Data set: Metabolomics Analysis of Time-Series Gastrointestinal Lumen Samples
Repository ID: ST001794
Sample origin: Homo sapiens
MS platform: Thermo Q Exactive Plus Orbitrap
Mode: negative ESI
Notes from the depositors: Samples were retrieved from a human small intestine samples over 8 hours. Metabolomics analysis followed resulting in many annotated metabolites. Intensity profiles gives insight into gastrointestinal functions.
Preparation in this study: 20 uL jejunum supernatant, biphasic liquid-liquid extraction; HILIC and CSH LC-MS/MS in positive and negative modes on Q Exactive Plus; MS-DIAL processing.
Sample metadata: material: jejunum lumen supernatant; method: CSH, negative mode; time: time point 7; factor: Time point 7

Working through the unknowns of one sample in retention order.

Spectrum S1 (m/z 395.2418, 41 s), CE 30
135.0645 = 21
147.0636 = 3
147.1793 = 2
177.0753 = 8 C7H13O5-
190.9999 = 3
277.1795 = 31 C17H25O3- (C5H10O3 lost)
287.0581 = 2
311.1678 = 4
313.1659 = 2
316.3819 = 2
334.8406 = 3
395.2419 = 100 precursor
-> Tentatively CC(C)(C)c1cc(CCC(=O)OCC(CO)(CO)CO)cc(C(C)(C)C)c1O (C22H36O6, [M-H]-).
Structure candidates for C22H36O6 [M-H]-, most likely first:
CC(C)(C)c1cc(CCC(=O)OCC(CO)(CO)CO)cc(C(C)(C)C)c1O (0.65)
something else (0.35)

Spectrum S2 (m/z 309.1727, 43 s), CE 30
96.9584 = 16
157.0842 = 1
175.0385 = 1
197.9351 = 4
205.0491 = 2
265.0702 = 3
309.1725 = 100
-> Best ion formula, uncertain: C14H29O5S-. A better scan would help confirm this.

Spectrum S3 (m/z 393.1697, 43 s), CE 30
311.1672 = 100 C17H27O3S- (C2H3NaO2 lost)
311.2084 = 3
-> Ion C19H30NaO5S-, likely [M-H+HCOONa]- of C18H30O3S; structure open. This ion alone may not settle the call.

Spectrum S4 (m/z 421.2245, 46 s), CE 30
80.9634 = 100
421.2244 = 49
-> Tentatively Docusate, CCCCC(CC)COC(=O)CC(C(=O)OCC(CC)CCCC)S(=O)(=O)O (C20H38O7S, [M-H]-). Much of the strong signal is not assigned to this ion.

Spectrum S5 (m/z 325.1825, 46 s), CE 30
150.1787 = 1
183.0107 = 3 C8H7O3S- (C10H22 lost)
183.0646 = 1
184.0183 = 2 C8H8O3S-•
202.9448 = 1
258.8079 = 1
325.1825 = 100 precursor
-> Tentatively Dodecylbenzenesulfonic acid, CCCCCCCCCCCCc1ccc(S(=O)(=O)O)cc1 or a related isomer (C18H30O3S, [M-H]-).
Structure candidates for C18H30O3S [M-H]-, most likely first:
Dodecylbenzenesulfonic acid, CCCCCCCCCCCCc1ccc(S(=O)(=O)O)cc1 (0.55)
4-dodecan-3-ylbenzenesulfonic acid, CCCCCCCCCC(CC)c1ccc(S(=O)(=O)O)cc1 (0.07)
something else (0.38)

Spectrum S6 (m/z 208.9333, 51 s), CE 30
70.2327 = 18
122.4648 = 18
142.9964 = 25
154.9454 = 72
172.9562 = 100 C7H3Cl2O- (HCl lost)
200.6442 = 40
202.2963 = 20
-> Best ion formula, uncertain: C7H4Cl3O-. A better scan would help confirm this.

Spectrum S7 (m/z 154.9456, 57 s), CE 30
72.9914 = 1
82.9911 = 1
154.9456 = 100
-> Best ion formula, uncertain: C7HCl2-. May be an in-source fragment.

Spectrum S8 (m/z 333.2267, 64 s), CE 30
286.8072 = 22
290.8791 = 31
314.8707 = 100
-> Best ion formula, uncertain: C17H33O6-. Much of the strong signal is not assigned to this ion.
